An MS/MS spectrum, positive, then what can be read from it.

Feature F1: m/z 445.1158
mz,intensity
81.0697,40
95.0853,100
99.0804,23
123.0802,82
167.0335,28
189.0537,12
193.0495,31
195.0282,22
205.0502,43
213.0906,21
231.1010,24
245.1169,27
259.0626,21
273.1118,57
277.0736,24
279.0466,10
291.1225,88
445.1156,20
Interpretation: Likely formula C19H24O10S ([M+H]+, ion C19H25O10S+). Likely class: Macrolides and analogues. (p = 0.83). RT 81 s.
Possible structures for C19H24O10S [M+H]+ (probability): CC1CCCC(S(=O)(=O)CC(O)C(=O)O)CC(=O)c2c(O)cc(O)cc2CC(=O)O1 (in silico), p=0.15; other, p=0.85
Peaks: 81.0697: C6H9+; 95.0853: C7H11+; 99.0804: C6H11O+; 123.0802: C8H11O+; 167.0335: C8H7O4+; 189.0537: C11H9O3+; 193.0495: C10H9O4+; 195.0282: C9H7O5+; 213.0906: C14H13O2+; 231.1010: C14H15O3+; 245.1169: C15H17O3+; 259.0626: C11H15O5S+; 273.1118: C16H17O4+; 277.0736: C11H17O6S+; 279.0466: C17H11O2S+; 291.1225: C16H19O5+; 445.1156: precursor

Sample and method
Organism or sample type: Alternaria
Instrument: Q Exactive
Time: 3 weeks
Material: fungal culture extract
Extract: ethyl acetate
Method: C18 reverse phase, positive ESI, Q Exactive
Study: Chemical and Genetic Fungal Diversity
